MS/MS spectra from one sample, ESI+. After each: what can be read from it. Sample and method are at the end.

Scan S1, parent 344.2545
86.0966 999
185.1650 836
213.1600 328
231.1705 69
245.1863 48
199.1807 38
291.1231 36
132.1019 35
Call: Tentatively Val-Leu-Ile, CCC(C)C(NC(=O)C(CC(C)C)NC(=O)C(N)C(C)C)C(=O)O or a related isomer (C17H33N3O4, [M+H]+). Likely class: Polypeptides. Estimated probability 0.51. RT 4.2 min.
Assigned peaks: 245.1863 C12H25N2O3+; 231.1705 C11H23N2O3+; 213.1600 C11H21N2O2+; 185.1650 C10H21N2O+; 86.0966 C5H12N+

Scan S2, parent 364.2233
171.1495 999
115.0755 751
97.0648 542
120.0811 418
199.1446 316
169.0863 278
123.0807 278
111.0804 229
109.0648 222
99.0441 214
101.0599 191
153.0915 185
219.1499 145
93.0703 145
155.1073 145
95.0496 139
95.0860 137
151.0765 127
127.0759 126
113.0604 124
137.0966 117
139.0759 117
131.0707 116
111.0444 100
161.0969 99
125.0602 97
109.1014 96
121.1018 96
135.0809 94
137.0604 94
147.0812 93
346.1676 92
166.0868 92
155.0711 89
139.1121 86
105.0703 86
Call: Tentatively Val-Val-Phe, CC(C)C(N)C(=O)NC(C(=O)NC(Cc1ccccc1)C(=O)O)C(C)C or a related isomer (C19H29N3O4, [M+H]+). Likely class: Polypeptides. A better scan would help confirm this. Estimated probability 0.69. RT 4.1 min.
Structure candidates for C19H29N3O4 [M+H]+, most likely first: Val-Val-Phe, CC(C)C(N)C(=O)NC(C(=O)NC(Cc1ccccc1)C(=O)O)C(C)C, p=0.69; none of these, p=0.31
Assigned peaks: 219.1499 C13H19N2O+; 199.1446 C10H19N2O2+; 171.1495 C9H19N2O+; 169.0863 C9H13O3+; 166.0868 C9H12NO2+; 161.0969 C11H13O+; 155.1073 C9H15O2+; 155.0711 C8H11O3+; 153.0915 C9H13O2+; 151.0765 C9H11O2+; 147.0812 C10H11O+; 139.1121 C9H15O+; 139.0759 C8H11O2+; 137.0604 C8H9O2+; 135.0809 C9H11O+; 131.0707 C6H11O3+; 127.0759 C7H11O2+; 125.0602 C7H9O2+; 120.0811 C8H10N+; 115.0755 C6H11O2+; 113.0604 C6H9O2+; 111.0804 C7H11O+; 111.0444 C6H7O2+; 109.1014 C8H13+; 109.0648 C7H9O+; 105.0703 C8H9+; 101.0599 C5H9O2+; 99.0441 C5H7O2+; 97.0648 C6H9O+; 95.0860 C7H11+; 95.0496 C6H7O+; 93.0703 C7H9+

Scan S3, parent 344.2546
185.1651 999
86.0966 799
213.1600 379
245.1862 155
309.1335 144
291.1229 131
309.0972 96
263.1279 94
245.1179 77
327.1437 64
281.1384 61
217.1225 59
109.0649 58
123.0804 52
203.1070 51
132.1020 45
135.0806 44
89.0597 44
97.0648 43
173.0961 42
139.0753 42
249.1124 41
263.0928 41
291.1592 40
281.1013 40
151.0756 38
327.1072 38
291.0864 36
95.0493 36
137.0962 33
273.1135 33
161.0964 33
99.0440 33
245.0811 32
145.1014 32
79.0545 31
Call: Likely formula C17H33N3O4 ([M+H]+, ion C17H34N3O4+). Estimated probability 0.84. RT 4.2 min.
Structure candidates for C17H33N3O4 [M+H]+, most likely first: Ile-Val-Leu, CCC(C)C(N)C(=O)NC(C(=O)NC(CC(C)C)C(=O)O)C(C)C, p=0.04; Leu-Val-Ile, CCC(C)C(NC(=O)C(NC(=O)C(N)CC(C)C)C(C)C)C(=O)O, p=0.04; CCCCNC(=O)NC(CC(C)C)C(=O)NC(CC(C)C)C(=O)O, p=0.04; none of these, p=0.88
Assigned peaks: 245.1862 C12H25N2O3+; 213.1600 C11H21N2O2+; 185.1651 C10H21N2O+; 173.0961 C12H13O+; 139.0753 C8H11O2+; 135.0806 C9H11O+; 132.1020 C6H14NO2+; 109.0649 C7H9O+; 97.0648 C6H9O+; 86.0966 C5H12N+

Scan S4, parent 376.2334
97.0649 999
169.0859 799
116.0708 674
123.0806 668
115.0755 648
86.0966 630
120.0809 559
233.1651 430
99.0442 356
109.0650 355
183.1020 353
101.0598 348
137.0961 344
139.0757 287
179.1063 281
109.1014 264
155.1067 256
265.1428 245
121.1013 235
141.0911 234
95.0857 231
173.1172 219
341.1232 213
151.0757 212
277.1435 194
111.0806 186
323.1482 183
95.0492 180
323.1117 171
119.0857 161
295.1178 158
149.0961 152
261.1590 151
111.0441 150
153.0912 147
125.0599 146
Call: Tentative composition C18H34NO7+. Estimated probability 0.61. RT 4.2 min.
Assigned peaks: 277.1435 C16H21O4+; 183.1020 C10H15O3+; 179.1063 C11H15O2+; 173.1172 C9H17O3+; 169.0859 C9H13O3+; 155.1067 C9H15O2+; 153.0912 C9H13O2+; 151.0757 C9H11O2+; 149.0961 C10H13O+; 141.0911 C8H13O2+; 139.0757 C8H11O2+; 125.0599 C7H9O2+; 120.0809 C8H10N+; 119.0857 C9H11+; 116.0708 C5H10NO2+; 115.0755 C6H11O2+; 111.0806 C7H11O+; 111.0441 C6H7O2+; 109.1014 C8H13+; 109.0650 C7H9O+; 101.0598 C5H9O2+; 99.0442 C5H7O2+; 97.0649 C6H9O+; 95.0857 C7H11+; 95.0492 C6H7O+; 86.0966 C5H12N+

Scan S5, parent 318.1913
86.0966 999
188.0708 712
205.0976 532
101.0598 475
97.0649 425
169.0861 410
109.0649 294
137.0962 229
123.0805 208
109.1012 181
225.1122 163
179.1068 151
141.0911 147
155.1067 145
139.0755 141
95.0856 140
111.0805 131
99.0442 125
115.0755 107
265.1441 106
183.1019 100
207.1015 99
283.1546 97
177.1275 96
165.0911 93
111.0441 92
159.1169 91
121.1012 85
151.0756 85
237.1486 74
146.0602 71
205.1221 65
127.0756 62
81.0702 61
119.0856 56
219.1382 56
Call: Tentative composition C15H28NO6+. The call may need more than this one scan. Estimated probability 0.77. RT 4.0 min.
Assigned peaks: 283.1546 C15H23O5+; 265.1441 C15H21O4+; 237.1486 C14H21O3+; 225.1122 C12H17O4+; 219.1382 C14H19O2+; 205.1221 C13H17O2+; 183.1019 C10H15O3+; 177.1275 C12H17O+; 169.0861 C9H13O3+; 165.0911 C10H13O2+; 159.1169 C12H15+; 155.1067 C9H15O2+; 151.0756 C9H11O2+; 141.0911 C8H13O2+; 139.0755 C8H11O2+; 127.0756 C7H11O2+; 119.0856 C9H11+; 115.0755 C6H11O2+; 111.0805 C7H11O+; 111.0441 C6H7O2+; 109.1012 C8H13+; 109.0649 C7H9O+; 101.0598 C5H9O2+; 99.0442 C5H7O2+; 97.0649 C6H9O+; 95.0856 C7H11+; 81.0702 C6H9+

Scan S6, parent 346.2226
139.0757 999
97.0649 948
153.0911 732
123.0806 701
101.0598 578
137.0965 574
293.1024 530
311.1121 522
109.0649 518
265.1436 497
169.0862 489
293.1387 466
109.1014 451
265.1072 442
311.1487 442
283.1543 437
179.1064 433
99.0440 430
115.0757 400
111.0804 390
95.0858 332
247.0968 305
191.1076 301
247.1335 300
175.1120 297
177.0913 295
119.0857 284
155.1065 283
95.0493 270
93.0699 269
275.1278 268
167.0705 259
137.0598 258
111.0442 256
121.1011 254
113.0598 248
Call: Likely formula C17H28O6 ([M+NH4]+, ion C17H32NO6+). Estimated probability 0.85. RT 4.2 min.
Assigned peaks: 283.1543 C15H23O5+; 265.1436 C15H21O4+; 247.1335 C15H19O3+; 179.1064 C11H15O2+; 177.0913 C11H13O2+; 175.1120 C12H15O+; 169.0862 C9H13O3+; 167.0705 C9H11O3+; 155.1065 C9H15O2+; 153.0911 C9H13O2+; 139.0757 C8H11O2+; 137.0598 C8H9O2+; 119.0857 C9H11+; 115.0757 C6H11O2+; 113.0598 C6H9O2+; 111.0804 C7H11O+; 111.0442 C6H7O2+; 109.1014 C8H13+; 109.0649 C7H9O+; 101.0598 C5H9O2+; 99.0440 C5H7O2+; 97.0649 C6H9O+; 95.0858 C7H11+; 95.0493 C6H7O+; 93.0699 C7H9+

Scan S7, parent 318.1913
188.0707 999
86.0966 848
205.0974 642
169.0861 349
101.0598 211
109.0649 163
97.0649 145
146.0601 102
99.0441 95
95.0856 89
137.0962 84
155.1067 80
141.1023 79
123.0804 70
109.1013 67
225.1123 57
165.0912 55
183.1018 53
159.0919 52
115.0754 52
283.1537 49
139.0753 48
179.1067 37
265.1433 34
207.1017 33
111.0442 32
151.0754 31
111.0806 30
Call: Composition C15H28NO6+; not identified further. A better scan would help confirm this. Estimated probability 0.97. RT 4.2 min.
Assigned peaks: 283.1537 C15H23O5+; 225.1123 C12H17O4+; 183.1018 C10H15O3+; 169.0861 C9H13O3+; 165.0912 C10H13O2+; 155.1067 C9H15O2+; 139.0753 C8H11O2+; 115.0754 C6H11O2+; 109.1013 C8H13+; 109.0649 C7H9O+; 101.0598 C5H9O2+; 99.0441 C5H7O2+; 97.0649 C6H9O+; 95.0856 C7H11+

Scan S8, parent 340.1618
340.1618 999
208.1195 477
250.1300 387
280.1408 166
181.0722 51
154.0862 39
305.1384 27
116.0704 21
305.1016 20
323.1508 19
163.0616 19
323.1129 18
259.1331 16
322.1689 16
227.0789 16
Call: Mass differences fit C2H4O2 to 280.1408, C5H8O4 to 208.1195. By mass alone: 154.0862 C8H12NO2+. Formula: undetermined. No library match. RT 4.0 min.

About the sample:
Source: Pseudo-nitzschia cuspidata
Instrument: Q Exactive
Method: Q Exactive
Treatment: jasmonic acid
Dataset: 220420 PcuspJA EnvMetabOrbi
